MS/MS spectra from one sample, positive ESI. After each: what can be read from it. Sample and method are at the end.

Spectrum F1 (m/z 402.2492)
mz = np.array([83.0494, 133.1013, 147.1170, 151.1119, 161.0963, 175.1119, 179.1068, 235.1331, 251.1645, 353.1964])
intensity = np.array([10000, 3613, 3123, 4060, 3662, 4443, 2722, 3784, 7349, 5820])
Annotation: Tentative composition C20H36NO7+. Estimated probability 0.57. It comes off at 9.3 min.
Peaks:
353.1964 C19H29O6+
251.1645 C15H23O3+
179.1068 C11H15O2+
175.1119 C12H15O+
161.0963 C11H13O+
151.1119 C10H15O+
147.1170 C11H15+
133.1013 C10H13+
83.0494 C5H7O+

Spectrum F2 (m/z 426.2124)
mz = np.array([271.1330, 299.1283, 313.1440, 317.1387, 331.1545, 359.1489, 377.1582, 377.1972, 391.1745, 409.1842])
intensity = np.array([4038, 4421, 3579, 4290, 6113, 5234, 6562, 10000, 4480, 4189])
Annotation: Likely formula C21H28O8 ([M+NH4]+, ion C21H32NO8+). Estimated probability 0.97. It comes off at 8.3 min.
Peaks:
359.1489 C20H23O6+
331.1545 C19H23O5+
317.1387 C18H21O5+
313.1440 C19H21O4+
299.1283 C18H19O4+

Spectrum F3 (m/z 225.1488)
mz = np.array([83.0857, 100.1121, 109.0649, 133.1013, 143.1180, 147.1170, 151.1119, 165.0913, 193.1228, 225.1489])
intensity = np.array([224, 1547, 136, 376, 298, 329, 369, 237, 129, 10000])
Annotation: Likely formula C13H20O3 ([M+H]+, ion C13H21O3+). It comes off at 8.4 min.

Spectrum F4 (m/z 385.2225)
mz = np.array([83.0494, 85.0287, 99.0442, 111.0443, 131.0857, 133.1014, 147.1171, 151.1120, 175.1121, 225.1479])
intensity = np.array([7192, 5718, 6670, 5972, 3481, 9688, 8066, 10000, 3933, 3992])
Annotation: Likely formula C20H32O7 ([M+H]+, ion C20H33O7+). Estimated probability 0.86. It comes off at 9.6 min.
Peaks:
175.1121 C12H15O+
151.1120 C10H15O+
147.1171 C11H15+
133.1014 C10H13+
131.0857 C10H11+
111.0443 C6H7O2+
99.0442 C5H7O2+
85.0287 C4H5O2+
83.0494 C5H7O+

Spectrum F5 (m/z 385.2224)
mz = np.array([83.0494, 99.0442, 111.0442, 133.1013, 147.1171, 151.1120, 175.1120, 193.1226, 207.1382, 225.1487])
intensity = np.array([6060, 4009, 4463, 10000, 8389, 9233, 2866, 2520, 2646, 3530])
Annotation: Likely formula C20H32O7 ([M+H]+, ion C20H33O7+). Estimated probability 0.88. It comes off at 9.8 min.
Peaks:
225.1487 C13H21O3+
207.1382 C13H19O2+
193.1226 C12H17O2+
175.1120 C12H15O+
151.1120 C10H15O+
147.1171 C11H15+
133.1013 C10H13+
111.0442 C6H7O2+
99.0442 C5H7O2+
83.0494 C5H7O+

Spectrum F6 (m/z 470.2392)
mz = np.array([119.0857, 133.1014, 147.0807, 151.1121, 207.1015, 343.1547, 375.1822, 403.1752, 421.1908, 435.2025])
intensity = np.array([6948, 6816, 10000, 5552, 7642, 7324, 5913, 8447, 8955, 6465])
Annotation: Tentative composition C23H36NO9+. Estimated probability 0.59. It comes off at 8.3 min.
Peaks:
435.2025 C23H31O8+
403.1752 C22H27O7+
343.1547 C20H23O5+
207.1015 C12H15O3+
151.1121 C10H15O+
147.0807 C10H11O+
133.1014 C10H13+
119.0857 C9H11+

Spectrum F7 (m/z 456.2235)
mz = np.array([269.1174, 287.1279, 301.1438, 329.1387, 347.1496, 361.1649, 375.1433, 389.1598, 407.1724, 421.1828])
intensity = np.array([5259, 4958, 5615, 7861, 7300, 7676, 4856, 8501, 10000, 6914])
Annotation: Likely formula C22H30O9 ([M+NH4]+, ion C22H34NO9+). Estimated probability 0.92. It comes off at 8.1 min.
Peaks:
389.1598 C21H25O7+
375.1433 C20H23O7+
361.1649 C20H25O6+
347.1496 C19H23O6+
329.1387 C19H21O5+

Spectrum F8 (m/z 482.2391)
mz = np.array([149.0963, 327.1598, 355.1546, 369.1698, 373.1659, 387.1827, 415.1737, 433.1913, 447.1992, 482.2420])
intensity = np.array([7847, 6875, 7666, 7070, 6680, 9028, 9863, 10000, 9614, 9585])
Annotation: Likely formula C24H32O9 ([M+NH4]+, ion C24H36NO9+). This scan alone may not settle the call. Estimated probability 0.93. It comes off at 8.1 min.
Peaks:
482.2420 C24H36NO9+ precursor
373.1659 C21H25O6+
369.1698 C22H25O5+
355.1546 C21H23O5+
149.0963 C10H13O+

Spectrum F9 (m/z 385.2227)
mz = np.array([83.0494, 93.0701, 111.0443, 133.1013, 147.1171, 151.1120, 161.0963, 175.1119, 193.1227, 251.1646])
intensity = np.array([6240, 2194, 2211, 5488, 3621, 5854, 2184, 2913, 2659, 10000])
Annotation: Likely formula C20H32O7 ([M+H]+, ion C20H33O7+). Estimated probability 0.85. It comes off at 9.3 min.
Peaks:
251.1646 C15H23O3+
193.1227 C12H17O2+
175.1119 C12H15O+
161.0963 C11H13O+
151.1120 C10H15O+
147.1171 C11H15+
133.1013 C10H13+
111.0443 C6H7O2+
93.0701 C7H9+
83.0494 C5H7O+

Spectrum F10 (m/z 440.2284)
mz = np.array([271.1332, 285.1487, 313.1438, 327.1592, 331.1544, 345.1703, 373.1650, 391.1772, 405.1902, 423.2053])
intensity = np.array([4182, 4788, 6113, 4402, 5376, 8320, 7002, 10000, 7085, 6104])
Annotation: Likely formula C22H30O8 ([M+NH4]+, ion C22H34NO8+). Estimated probability 0.95. It comes off at 8.4 min.
Peaks:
373.1650 C21H25O6+
345.1703 C20H25O5+
331.1544 C19H23O5+
327.1592 C20H23O4+
313.1438 C19H21O4+

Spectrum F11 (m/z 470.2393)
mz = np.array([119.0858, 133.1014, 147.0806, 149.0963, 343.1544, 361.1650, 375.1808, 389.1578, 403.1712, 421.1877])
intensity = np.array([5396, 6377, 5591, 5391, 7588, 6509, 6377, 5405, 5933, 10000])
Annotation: Tentative composition C23H36NO9+. Estimated probability 0.58. It comes off at 8.9 min.
Peaks:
375.1808 C21H27O6+
361.1650 C20H25O6+
343.1544 C20H23O5+
149.0963 C10H13O+
147.0806 C10H11O+
133.1014 C10H13+
119.0858 C9H11+

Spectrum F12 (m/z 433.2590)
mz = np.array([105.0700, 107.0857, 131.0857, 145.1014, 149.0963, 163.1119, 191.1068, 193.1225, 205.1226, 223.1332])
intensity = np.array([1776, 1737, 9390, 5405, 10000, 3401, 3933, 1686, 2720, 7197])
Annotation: Likely formula C25H36O6 ([M+H]+, ion C25H37O6+). Estimated probability 0.87. It comes off at 9.7 min.
Peaks:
223.1332 C13H19O3+
205.1226 C13H17O2+
193.1225 C12H17O2+
191.1068 C12H15O2+
163.1119 C11H15O+
149.0963 C10H13O+
145.1014 C11H13+
131.0857 C10H11+
107.0857 C8H11+
105.0700 C8H9+

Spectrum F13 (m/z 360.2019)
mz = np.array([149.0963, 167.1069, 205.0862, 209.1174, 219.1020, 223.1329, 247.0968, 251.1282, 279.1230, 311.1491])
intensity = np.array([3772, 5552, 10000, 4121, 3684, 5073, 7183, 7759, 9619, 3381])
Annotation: Likely calcium adduct ion: CaC12H33N4O4Na+. Estimated probability 0.62. It comes off at 8.2 min.

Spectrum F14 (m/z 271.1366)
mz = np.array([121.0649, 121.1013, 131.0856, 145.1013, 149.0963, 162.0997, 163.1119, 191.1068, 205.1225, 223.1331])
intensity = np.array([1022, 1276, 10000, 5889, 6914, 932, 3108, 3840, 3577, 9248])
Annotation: Tentative composition C14H23O3S+. Estimated probability 0.75. It comes off at 9.7 min.
Peaks:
223.1331 C13H19O3+
205.1225 C13H17O2+
191.1068 C12H15O2+
163.1119 C11H15O+
149.0963 C10H13O+
145.1013 C11H13+
131.0856 C10H11+
121.1013 C9H13+
121.0649 C8H9O+

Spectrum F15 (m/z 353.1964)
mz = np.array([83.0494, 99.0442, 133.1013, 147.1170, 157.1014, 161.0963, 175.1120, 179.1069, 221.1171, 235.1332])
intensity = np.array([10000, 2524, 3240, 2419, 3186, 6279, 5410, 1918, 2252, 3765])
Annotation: Likely formula C19H28O6 ([M+H]+, ion C19H29O6+). Estimated probability 0.84. It comes off at 9.3 min.
Peaks:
235.1332 C14H19O3+
221.1171 C13H17O3+
179.1069 C11H15O2+
175.1120 C12H15O+
161.0963 C11H13O+
157.1014 C12H13+
147.1170 C11H15+
133.1013 C10H13+
99.0442 C5H7O2+
83.0494 C5H7O+

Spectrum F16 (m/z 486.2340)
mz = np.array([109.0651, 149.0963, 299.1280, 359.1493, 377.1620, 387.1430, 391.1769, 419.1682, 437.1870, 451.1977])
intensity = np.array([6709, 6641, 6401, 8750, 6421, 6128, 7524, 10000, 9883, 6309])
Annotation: Likely formula C23H32O10 ([M+NH4]+, ion C23H36NO10+). Estimated probability 0.95. It comes off at 7.9 min.
Peaks:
451.1977 C23H31O9+
359.1493 C20H23O6+
149.0963 C10H13O+
109.0651 C7H9O+

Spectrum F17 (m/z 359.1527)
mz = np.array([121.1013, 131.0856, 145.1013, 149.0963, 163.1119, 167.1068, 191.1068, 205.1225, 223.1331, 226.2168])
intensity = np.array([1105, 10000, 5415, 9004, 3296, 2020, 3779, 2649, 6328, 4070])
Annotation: Likely formula C17H26O6S ([M+H]+, ion C17H27O6S+). Estimated probability 0.75. It comes off at 8.4 min.
Peaks:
223.1331 C13H19O3+
205.1225 C13H17O2+
191.1068 C12H15O2+
167.1068 C10H15O2+
163.1119 C11H15O+
149.0963 C10H13O+
145.1013 C11H13+
131.0856 C10H11+
121.1013 C9H13+

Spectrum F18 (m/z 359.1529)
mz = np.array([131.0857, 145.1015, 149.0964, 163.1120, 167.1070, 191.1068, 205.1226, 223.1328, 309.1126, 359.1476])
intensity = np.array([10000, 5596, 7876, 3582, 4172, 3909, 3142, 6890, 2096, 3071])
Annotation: Likely formula C17H26O6S ([M+H]+, ion C17H27O6S+). Estimated probability 0.72. It comes off at 8.2 min.
Peaks:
223.1328 C13H19O3+
205.1226 C13H17O2+
191.1068 C12H15O2+
167.1070 C10H15O2+
163.1120 C11H15O+
149.0964 C10H13O+
145.1015 C11H13+
131.0857 C10H11+

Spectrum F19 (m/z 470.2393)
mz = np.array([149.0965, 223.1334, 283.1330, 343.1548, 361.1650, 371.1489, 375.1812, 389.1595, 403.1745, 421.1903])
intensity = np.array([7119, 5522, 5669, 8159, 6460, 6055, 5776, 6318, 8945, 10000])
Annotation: Likely formula C23H32O9 ([M+NH4]+, ion C23H36NO9+). Estimated probability 0.94. It comes off at 8.6 min.
Peaks:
389.1595 C21H25O7+
375.1812 C21H27O6+
371.1489 C21H23O6+
361.1650 C20H25O6+
343.1548 C20H23O5+
223.1334 C13H19O3+
149.0965 C10H13O+

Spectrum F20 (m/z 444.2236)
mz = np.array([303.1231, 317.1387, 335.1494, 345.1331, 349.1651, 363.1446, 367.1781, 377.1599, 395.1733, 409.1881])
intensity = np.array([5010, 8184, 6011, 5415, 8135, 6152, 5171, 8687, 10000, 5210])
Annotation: Likely formula C21H30O9 ([M+NH4]+, ion C21H34NO9+). Estimated probability 0.97. It comes off at 7.9 min.
Peaks:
377.1599 C20H25O7+
363.1446 C19H23O7+
349.1651 C19H25O6+
345.1331 C19H21O6+
335.1494 C18H23O6+
317.1387 C18H21O5+

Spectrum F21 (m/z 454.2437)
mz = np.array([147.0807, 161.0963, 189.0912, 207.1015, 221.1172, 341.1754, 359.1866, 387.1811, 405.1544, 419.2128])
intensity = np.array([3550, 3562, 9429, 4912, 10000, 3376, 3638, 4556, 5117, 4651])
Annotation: Tentative composition C23H36NO8+. Estimated probability 0.59. It comes off at 8.0 min.
Peaks:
387.1811 C22H27O6+
359.1866 C21H27O5+
341.1754 C21H25O4+
221.1172 C13H17O3+
207.1015 C12H15O3+
189.0912 C12H13O2+
161.0963 C11H13O+
147.0807 C10H11O+

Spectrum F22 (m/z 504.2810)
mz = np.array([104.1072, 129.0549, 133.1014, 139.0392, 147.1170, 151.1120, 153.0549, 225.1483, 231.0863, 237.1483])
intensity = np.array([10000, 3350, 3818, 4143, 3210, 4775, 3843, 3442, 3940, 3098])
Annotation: Tentative composition C24H42NO10+. Estimated probability 0.81. It comes off at 9.7 min.
Peaks:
237.1483 C14H21O3+
231.0863 C10H15O6+
225.1483 C13H21O3+
153.0549 C8H9O3+
151.1120 C10H15O+
147.1170 C11H15+
139.0392 C7H7O3+
133.1014 C10H13+
129.0549 C6H9O3+
104.1072 C5H14NO+
Candidates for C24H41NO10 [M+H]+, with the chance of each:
Mycalamide A, C=C1CC(OC)(C(O)C(=O)NC2OCOC3C2OC(CC(O)CO)C(C)(C)C3OC)OC(C)C1C (10%)
something else (90%)

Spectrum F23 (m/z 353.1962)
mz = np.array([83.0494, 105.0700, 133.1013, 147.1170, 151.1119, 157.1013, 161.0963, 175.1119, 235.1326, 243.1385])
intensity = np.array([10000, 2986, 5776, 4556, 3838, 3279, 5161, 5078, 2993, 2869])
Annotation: Likely formula C19H28O6 ([M+H]+, ion C19H29O6+). Estimated probability 0.84. It comes off at 9.6 min.
Peaks:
243.1385 C16H19O2+
235.1326 C14H19O3+
175.1119 C12H15O+
161.0963 C11H13O+
157.1013 C12H13+
151.1119 C10H15O+
147.1170 C11H15+
133.1013 C10H13+
105.0700 C8H9+
83.0494 C5H7O+

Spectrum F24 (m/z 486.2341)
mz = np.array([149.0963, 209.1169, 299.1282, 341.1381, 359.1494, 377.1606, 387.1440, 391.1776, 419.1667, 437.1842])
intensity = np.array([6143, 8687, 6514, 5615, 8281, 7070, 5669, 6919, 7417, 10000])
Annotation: Likely formula C23H32O10 ([M+NH4]+, ion C23H36NO10+). Estimated probability 0.95. It comes off at 8.0 min.
Peaks:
387.1440 C21H23O7+
377.1606 C20H25O7+
359.1494 C20H23O6+
341.1381 C20H21O5+
209.1169 C12H17O3+
149.0963 C10H13O+

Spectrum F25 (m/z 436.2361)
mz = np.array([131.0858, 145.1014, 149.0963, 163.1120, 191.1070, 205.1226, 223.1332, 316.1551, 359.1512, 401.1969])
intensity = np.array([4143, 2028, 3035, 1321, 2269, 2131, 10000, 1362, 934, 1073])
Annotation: Candidate ion formulas, none certain: C23H35ClN3O3+ 0.11. Low-mass fragments fit 163.1120 C11H15O+, 149.0963 C10H13O+, 145.1014 C11H13+, 131.0858 C10H11+. It comes off at 8.5 min.

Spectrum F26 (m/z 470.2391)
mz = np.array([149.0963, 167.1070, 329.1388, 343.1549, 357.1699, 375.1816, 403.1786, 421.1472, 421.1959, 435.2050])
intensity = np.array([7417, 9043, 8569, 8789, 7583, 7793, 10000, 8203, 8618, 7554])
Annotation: Likely formula C23H32O9 ([M+NH4]+, ion C23H36NO9+). Estimated probability 0.96. It comes off at 8.0 min.
Peaks:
375.1816 C21H27O6+
357.1699 C21H25O5+
343.1549 C20H23O5+
167.1070 C10H15O2+
149.0963 C10H13O+

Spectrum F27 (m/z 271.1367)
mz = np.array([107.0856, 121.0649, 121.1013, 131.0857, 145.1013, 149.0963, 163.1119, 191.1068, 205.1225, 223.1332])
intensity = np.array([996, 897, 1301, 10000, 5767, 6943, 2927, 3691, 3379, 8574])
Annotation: Tentative composition C14H23O3S+. Estimated probability 0.75. It comes off at 9.3 min.
Peaks:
223.1332 C13H19O3+
205.1225 C13H17O2+
191.1068 C12H15O2+
163.1119 C11H15O+
149.0963 C10H13O+
145.1013 C11H13+
131.0857 C10H11+
121.1013 C9H13+
121.0649 C8H9O+
107.0856 C8H11+

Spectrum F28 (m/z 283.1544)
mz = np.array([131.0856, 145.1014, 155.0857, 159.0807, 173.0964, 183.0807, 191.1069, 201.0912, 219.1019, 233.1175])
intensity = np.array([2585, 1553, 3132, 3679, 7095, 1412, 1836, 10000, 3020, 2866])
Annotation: Likely formula C15H22O5 ([M+H]+, ion C15H23O5+). Estimated probability 0.89. It comes off at 8.5 min.
Peaks:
233.1175 C14H17O3+
219.1019 C13H15O3+
201.0912 C13H13O2+
191.1069 C12H15O2+
183.0807 C13H11O+
173.0964 C12H13O+
155.0857 C12H11+
145.1014 C11H13+
131.0856 C10H11+

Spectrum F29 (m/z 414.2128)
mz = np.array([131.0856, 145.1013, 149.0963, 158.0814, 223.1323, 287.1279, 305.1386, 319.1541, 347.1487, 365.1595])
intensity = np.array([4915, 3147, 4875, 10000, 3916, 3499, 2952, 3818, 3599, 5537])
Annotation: Tentative composition C20H32NO8+. Estimated probability 0.81. It comes off at 8.4 min.
Peaks:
365.1595 C19H25O7+
347.1487 C19H23O6+
319.1541 C18H23O5+
305.1386 C17H21O5+
287.1279 C17H19O4+
223.1323 C13H19O3+
158.0814 C7H12NO3+
149.0963 C10H13O+
145.1013 C11H13+
131.0856 C10H11+

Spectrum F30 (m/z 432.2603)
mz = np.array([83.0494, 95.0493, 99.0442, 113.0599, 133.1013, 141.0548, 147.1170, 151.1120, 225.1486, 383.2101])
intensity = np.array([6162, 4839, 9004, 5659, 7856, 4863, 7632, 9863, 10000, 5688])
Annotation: Candidate ion formulas, none certain: C21H38NO8+ 0.45. Low-mass fragments fit 151.1120 C10H15O+, 147.1170 C11H15+, 141.0548 C7H9O3+, 133.1013 C10H13+, 113.0599 C6H9O2+, 99.0442 C5H7O2+, 95.0493 C6H7O+, 83.0494 C5H7O+. It comes off at 8.7 min.

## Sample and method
Source given for the study: Ocean Environmental Samples
MS platform: Q Exactive
This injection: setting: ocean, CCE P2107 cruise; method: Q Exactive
Dataset: 220420 CCEP2107JA EnvMetabOrbi
MassIVE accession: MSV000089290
